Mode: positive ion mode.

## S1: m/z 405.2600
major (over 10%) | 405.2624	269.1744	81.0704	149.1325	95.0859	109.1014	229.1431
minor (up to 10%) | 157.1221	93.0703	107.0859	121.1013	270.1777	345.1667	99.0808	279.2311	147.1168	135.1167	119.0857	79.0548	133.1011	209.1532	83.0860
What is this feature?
Small ions: 149.1325 C11H17+, 147.1168 C11H15+, 135.1167 C10H15+, 121.1013 C9H13+, 119.0857 C9H11+, 109.1014 C8H13+, 107.0859 C8H11+, 99.0808 C6H11O+, 95.0859 C7H11+, 93.0703 C7H9+, 83.0860 C6H11+, 81.0704 C6H9+, 79.0548 C6H7+. Formula candidates: C19H37N2O7+ (91% of fragment height). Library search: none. Retention 269 s.

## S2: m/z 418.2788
major (over 10%) | 383.2423 [C21H35O6+]	291.1946 [C18H27O3+]	365.2320 [C21H33O5+]	95.0860 [C7H11+]	121.1013 [C9H13+]	81.0704 [C6H9+]	135.1168 [C10H15+]	273.1849 [C18H25O2+]	93.0704 [C7H9+]	137.0457	384.2459	107.0857 [C8H11+]	109.1014 [C8H13+]	263.2002	105.0702 [C8H9+]	163.1116 [C11H15O+]	119.0857 [C9H11+]	133.1011	79.0548 [C6H7+]	147.1169 [C11H15+]	161.1324 [C12H17+]	145.1010 [C11H13+]
Best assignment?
A weak lead: MG 18:3;O3, C21H36O7, [M+NH4]+. Retention 250 s.

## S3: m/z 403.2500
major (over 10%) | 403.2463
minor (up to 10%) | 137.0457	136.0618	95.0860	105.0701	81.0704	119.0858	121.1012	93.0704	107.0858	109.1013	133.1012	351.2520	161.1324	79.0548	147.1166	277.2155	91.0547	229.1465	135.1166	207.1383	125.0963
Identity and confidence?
Small ions: 161.1324 C12H17+, 147.1166 C11H15+, 135.1166 C10H15+, 121.1012 C9H13+, 119.0858 C9H11+, 109.1013 C8H13+, 107.0858 C8H11+, 105.0701 C8H9+, 95.0860 C7H11+, 93.0704 C7H9+, 91.0547 C7H7+, 81.0704 C6H9+, 79.0548 C6H7+. Possible markers: 91.0547 (benzyl or tropylium). No confident formula. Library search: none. Retention 258 s.

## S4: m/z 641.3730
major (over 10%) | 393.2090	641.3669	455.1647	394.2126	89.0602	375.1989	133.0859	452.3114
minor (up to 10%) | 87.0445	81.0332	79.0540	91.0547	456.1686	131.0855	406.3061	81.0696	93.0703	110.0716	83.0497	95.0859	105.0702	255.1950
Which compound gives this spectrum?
Small ions: 131.0855 C10H11+, 105.0702 C8H9+, 95.0859 C7H11+, 93.0703 C7H9+, 91.0547 C7H7+, 89.0602 C4H9O2+, 87.0445 C4H7O2+, 83.0497 C5H7O+, 81.0696 C6H9+, 79.0540 C6H7+. Possible markers: 89.0602 (polyethylene glycol unit). No confident formula. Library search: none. Retention 278 s.

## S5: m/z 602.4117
major (over 10%) | 171.1379 [C10H19O2+]	89.0602 [C4H9O2+]	133.0860	172.1412
minor (up to 10%) | 177.1120 [C8H17O4+]	87.0446 [C4H7O2+]
Best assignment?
[M+NH4]+ of C28H56O12; best candidate, uncertain: CCCCCCCC(=O)OCCOCCOCCOCCOCCOCCOCCOCCOCCOCCO. A better scan would help confirm this. Retention 274 s.
Chance of each structure for C28H56O12 [M+NH4]+: CCCCCCCC(=O)OCCOCCOCCOCCOCCOCCOCCOCCOCCOCCO: 0.52; CCCCC(CC)C(=O)OCCOCCOCCOCCOCCOCCOCCOCCOCCOCCO: 0.15; not listed: 0.33

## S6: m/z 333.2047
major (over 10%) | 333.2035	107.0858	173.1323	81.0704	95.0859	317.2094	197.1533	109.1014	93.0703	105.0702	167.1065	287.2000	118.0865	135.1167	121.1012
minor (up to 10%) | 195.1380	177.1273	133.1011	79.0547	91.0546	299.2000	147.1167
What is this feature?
Possibly a dimer of the ion at 167.1065. Precursor loses CH2O2 to 287.2000. Small ions: 173.1323 C13H17+, 147.1167 C11H15+, 135.1167 C10H15+, 121.1012 C9H13+, 118.0865 C5H12NO2+, 109.1014 C8H13+, 107.0858 C8H11+, 105.0702 C8H9+, 95.0859 C7H11+, 93.0703 C7H9+, 91.0546 C7H7+, 81.0704 C6H9+, 79.0547 C6H7+. Possible markers: 91.0546 (benzyl or tropylium). No confident formula. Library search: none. Retention 258 s.

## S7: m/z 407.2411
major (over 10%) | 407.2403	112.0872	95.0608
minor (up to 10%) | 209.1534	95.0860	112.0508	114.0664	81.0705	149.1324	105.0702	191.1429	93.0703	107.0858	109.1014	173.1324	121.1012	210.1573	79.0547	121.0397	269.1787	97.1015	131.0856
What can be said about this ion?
Small ions: 173.1324 C13H17+, 149.1324 C11H17+, 131.0856 C10H11+, 121.1012 C9H13+, 109.1014 C8H13+, 107.0858 C8H11+, 105.0702 C8H9+, 97.1015 C7H13+, 95.0860 C7H11+, 95.0608 C5H7N2+, 93.0703 C7H9+, 81.0705 C6H9+, 79.0547 C6H7+. No confident formula. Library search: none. Retention 261 s.

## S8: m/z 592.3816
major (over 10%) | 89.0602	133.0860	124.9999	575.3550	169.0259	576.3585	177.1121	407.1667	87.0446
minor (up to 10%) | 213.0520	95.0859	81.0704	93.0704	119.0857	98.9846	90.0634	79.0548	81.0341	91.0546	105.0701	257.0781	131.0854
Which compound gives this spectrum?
Precursor loses NH3 to 575.3550. Small ions: 119.0857 C9H11+, 95.0859 C7H11+, 93.0704 C7H9+, 89.0602 C4H9O2+, 87.0446 C4H7O2+, 81.0704 C6H9+. Possible markers: 89.0602 (polyethylene glycol unit). Formula candidates: C31H55NNaO8+ (92% of fragment height). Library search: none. Retention 277 s.

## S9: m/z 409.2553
major (over 10%) | 409.2557 [C21H38NaO6+ (precursor)]
minor (up to 10%) | 114.0663	269.1354 [C12H22NaO5+]	171.1378 [C10H19O2+]	351.1776 [C17H28NaO6+]	101.0601 [C5H9O2+]	148.0037	105.0700 [C8H9+]	81.0704 [C6H9+]	270.1383	283.1558 [C15H23O5+]	291.1613	95.0869	93.0703 [C7H9+]	309.1681 [C15H26NaO5+]	89.0602	109.1025	147.1166 [C11H15+]
Identity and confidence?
Likely formula C21H38O6 ([M+Na]+, ion C21H38NaO6+). Another ion of the same compound would help confirm this. Retention 272 s.

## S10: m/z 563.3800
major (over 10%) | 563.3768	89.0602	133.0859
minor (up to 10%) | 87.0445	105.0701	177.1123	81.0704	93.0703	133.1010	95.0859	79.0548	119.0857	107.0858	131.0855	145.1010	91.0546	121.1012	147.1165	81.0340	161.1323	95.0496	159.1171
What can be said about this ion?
Small ions: 161.1323 C12H17+, 159.1171 C12H15+, 147.1165 C11H15+, 145.1010 C11H13+, 131.0855 C10H11+, 121.1012 C9H13+, 119.0857 C9H11+, 107.0858 C8H11+, 105.0701 C8H9+, 95.0859 C7H11+, 95.0496 C6H7O+, 93.0703 C7H9+, 91.0546 C7H7+, 89.0602 C4H9O2+, 87.0445 C4H7O2+, 81.0704 C6H9+, 81.0340 C5H5O+, 79.0548 C6H7+. Possible markers: 89.0602 (polyethylene glycol unit). Formula candidates: C29H55O10+ (100% of fragment height). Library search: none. Retention 254 s.

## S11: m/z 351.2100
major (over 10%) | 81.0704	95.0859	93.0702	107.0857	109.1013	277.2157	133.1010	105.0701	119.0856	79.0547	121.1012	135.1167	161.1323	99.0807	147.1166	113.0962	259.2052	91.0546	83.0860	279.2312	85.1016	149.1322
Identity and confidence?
Small ions: 161.1323 C12H17+, 149.1322 C11H17+, 147.1166 C11H15+, 135.1167 C10H15+, 121.1012 C9H13+, 119.0856 C9H11+, 109.1013 C8H13+, 107.0857 C8H11+, 105.0701 C8H9+, 95.0859 C7H11+, 93.0702 C7H9+, 91.0546 C7H7+, 85.1016 C6H13+, 83.0860 C6H11+, 81.0704 C6H9+, 79.0547 C6H7+. Possible markers: 91.0546 (benzyl or tropylium). No confident formula. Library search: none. Retention 271 s.

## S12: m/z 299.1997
major (over 10%) | 299.1999 [C20H27O2+ (precursor)]	145.1010 [C11H13+]	95.0859 [C7H11+]	121.1013 [C9H13+]	81.0704 [C6H9+]	97.1015 [C7H13+]	135.1168 [C10H15+]	83.0860 [C6H11+]	109.1014 [C8H13+]
minor (up to 10%) | 280.2271	247.2417	107.0858 [C8H11+]	93.0703 [C7H9+]	149.1324 [C11H17+]	265.2523	88.1125	99.0808 [C6H11O+]	85.1017 [C6H13+]	146.1044	163.1480 [C12H19+]	123.1169 [C9H15+]	119.0856 [C9H11+]
Annotation?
Best ion formula, uncertain: C20H27O2+. Retention 275 s.

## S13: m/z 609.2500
major (over 10%) | 609.2509 [C28H42NaO13+ (precursor)]	549.2300 [C26H38NaO11+]	89.0602 [C4H9O2+]	489.2089 [C24H34NaO9+]	143.0855 [C11H11+]	227.1429 [C16H19O+]	550.2330	133.0860	429.1880 [C22H30NaO7+]	171.1168 [C13H15+]	79.0549 [C6H7+]	131.0856 [C10H11+]	129.0702 [C10H9+]	105.0702 [C8H9+]	231.1379 [C15H19O2+]	87.0446 [C4H7O2+]
minor (up to 10%) | 81.0704 [C6H9+]	119.0856 [C9H11+]	117.0701 [C9H9+]	169.1009 [C13H13+]	490.2113	91.0545 [C7H7+]
Best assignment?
Likely formula C28H42O13 ([M+Na]+, ion C28H42NaO13+). Retention 262 s.

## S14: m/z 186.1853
major (over 10%) | 186.1852 [C11H24NO+ (precursor)]	116.1072 [C6H14NO+]
minor (up to 10%) | 130.1227 [C7H16NO+]	88.0220	164.9844	117.1106	88.1125 [C5H14N+]	131.0856	95.0859 [C7H11+]	88.0762 [C4H10NO+]
Best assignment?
Likely formula C11H23NO ([M+H]+, ion C11H24NO+). Retention 261 s.

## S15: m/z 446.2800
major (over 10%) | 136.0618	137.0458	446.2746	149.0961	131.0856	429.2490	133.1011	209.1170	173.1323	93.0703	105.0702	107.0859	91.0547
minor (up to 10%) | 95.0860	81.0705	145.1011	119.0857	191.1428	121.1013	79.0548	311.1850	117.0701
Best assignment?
Small ions: 173.1323 C13H17+, 145.1011 C11H13+, 131.0856 C10H11+, 121.1013 C9H13+, 119.0857 C9H11+, 117.0701 C9H9+, 107.0859 C8H11+, 105.0702 C8H9+, 95.0860 C7H11+, 93.0703 C7H9+, 91.0547 C7H7+, 81.0705 C6H9+, 79.0548 C6H7+. No confident formula. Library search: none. Retention 253 s.

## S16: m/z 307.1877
major (over 10%) | 307.1874 [C16H28NaO4+ (precursor)]	289.1791 [C16H26NaO3+]	126.0220	98.9846	95.0859 [C7H11+]	81.0705 [C6H9+]	93.0703 [C7H9+]	121.1013 [C9H13+]	91.0547 [C7H7+]
minor (up to 10%) | 119.0857 [C9H11+]	107.0858 [C8H11+]	105.0702 [C8H9+]	290.1863	291.1997	133.1011	131.0855 [C10H11+]	109.1015 [C8H13+]	79.0548 [C6H7+]	117.0700 [C9H9+]	290.2155	135.1167 [C10H15+]	145.1009 [C11H13+]
Identity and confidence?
Best ion formula, uncertain: C16H28NaO4+. Retention 261 s.

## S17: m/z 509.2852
major (over 10%) | 261.1306 [C10H22NaO6+]	509.2859 [C22H47NaO9P+ (precursor)]	323.0862 [C10H21NaO8P+]	243.1201 [C10H20NaO5+]	262.1340	89.0602 [C4H9O2+]	341.0968 [C10H23NaO9P+]
minor (up to 10%) | 201.1020	133.0859	324.0898	87.0445 [C4H7O2+]
What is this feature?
Tentatively CCCCCCCCCCCCOCCOCCOCCOCCOCCOP(=O)(O)O or a related isomer (C22H47O9P, [M+Na]+). Likely class: Organic phosphoric acids and derivatives. Another ion of the same compound would help confirm this. Retention 278 s.

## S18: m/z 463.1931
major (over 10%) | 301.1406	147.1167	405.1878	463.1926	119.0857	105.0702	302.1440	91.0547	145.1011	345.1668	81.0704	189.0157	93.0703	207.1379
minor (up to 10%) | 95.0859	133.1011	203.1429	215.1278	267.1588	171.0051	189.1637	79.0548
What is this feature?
Precursor loses C6H10O5 to 301.1406. Small ions: 147.1167 C11H15+, 145.1011 C11H13+, 119.0857 C9H11+, 105.0702 C8H9+, 95.0859 C7H11+, 93.0703 C7H9+, 91.0547 C7H7+, 81.0704 C6H9+, 79.0548 C6H7+. Possible markers: 91.0547 (benzyl or tropylium). Formula candidates: C19H31N2O11+ (97% of fragment height); C22H32NaO9+ (94% of fragment height). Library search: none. Retention 264 s.

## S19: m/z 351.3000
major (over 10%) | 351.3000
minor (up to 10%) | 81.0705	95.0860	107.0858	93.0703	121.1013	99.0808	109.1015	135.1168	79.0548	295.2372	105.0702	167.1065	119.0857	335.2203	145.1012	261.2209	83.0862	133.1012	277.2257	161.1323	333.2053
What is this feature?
Precursor loses C4H8 to 295.2372. Formula candidates: C21H39N2O2+ (91% of fragment height). Under C21H39N2O2+: fragments: 295.2372 C17H31N2O2+, 261.2209 C18H29O+, 167.1065 C10H15O2+, 161.1323 C12H17+, 145.1012 C11H13+, 135.1168 C10H15+, 121.1013 C9H13+, 119.0857 C9H11+, 109.1015 C8H13+, 107.0858 C8H11+, 105.0702 C8H9+, 99.0808 C6H11O+, 95.0860 C7H11+, 93.0703 C7H9+, 83.0862 C6H11+, 81.0705 C6H9+, 79.0548 C6H7+. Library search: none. Retention 260 s.

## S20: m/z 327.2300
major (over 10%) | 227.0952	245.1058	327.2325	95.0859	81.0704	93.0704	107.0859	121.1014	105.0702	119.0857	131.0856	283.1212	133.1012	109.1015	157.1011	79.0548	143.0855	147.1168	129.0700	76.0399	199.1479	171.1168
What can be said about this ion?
Small ions: 171.1168 C13H15+, 157.1011 C12H13+, 147.1168 C11H15+, 143.0855 C11H11+, 131.0856 C10H11+, 129.0700 C10H9+, 121.1014 C9H13+, 119.0857 C9H11+, 109.1015 C8H13+, 107.0859 C8H11+, 105.0702 C8H9+, 95.0859 C7H11+, 93.0704 C7H9+, 81.0704 C6H9+, 79.0548 C6H7+, 76.0399 C2H6NO2+. No confident formula. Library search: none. Retention 258 s.

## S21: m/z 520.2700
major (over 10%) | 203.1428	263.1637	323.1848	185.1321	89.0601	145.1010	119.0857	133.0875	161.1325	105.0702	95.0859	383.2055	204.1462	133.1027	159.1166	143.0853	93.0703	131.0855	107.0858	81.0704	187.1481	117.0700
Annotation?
Small ions: 161.1325 C12H17+, 159.1166 C12H15+, 145.1010 C11H13+, 143.0853 C11H11+, 131.0855 C10H11+, 119.0857 C9H11+, 117.0700 C9H9+, 107.0858 C8H11+, 105.0702 C8H9+, 95.0859 C7H11+, 93.0703 C7H9+, 89.0601 C4H9O2+, 81.0704 C6H9+. Possible markers: 89.0601 (polyethylene glycol unit). No confident formula. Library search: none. Retention 272 s.

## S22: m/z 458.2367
major (over 10%) | 149.0232 [C8H5O3+]	167.0337 [C8H7O4+]	203.1428 [C14H19O+]	145.1010 [C11H13+]	119.0856 [C9H11+]	150.0266
minor (up to 10%) | 95.0495 [C6H7O+]	263.1637 [C16H23O3+]	185.1323 [C14H17+]	323.1848 [C18H27O5+]	159.1167 [C12H15+]	161.1323 [C12H17+]	133.1011	117.0700 [C9H9+]	105.0702 [C8H9+]	389.1298	143.0854 [C11H11+]
Which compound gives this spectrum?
Best ion formula, uncertain: C22H36NO9+. Retention 264 s.

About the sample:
Sample origin: Homo sapiens
MS platform: Q Exactive
Preparation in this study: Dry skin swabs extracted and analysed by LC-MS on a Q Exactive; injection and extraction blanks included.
Clinical group: post rupture
Time: 10 days since placement
Material: skin swab, left hip (dry swab)
Dataset: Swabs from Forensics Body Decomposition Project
Tags: Corpse, Swab, Decomposition
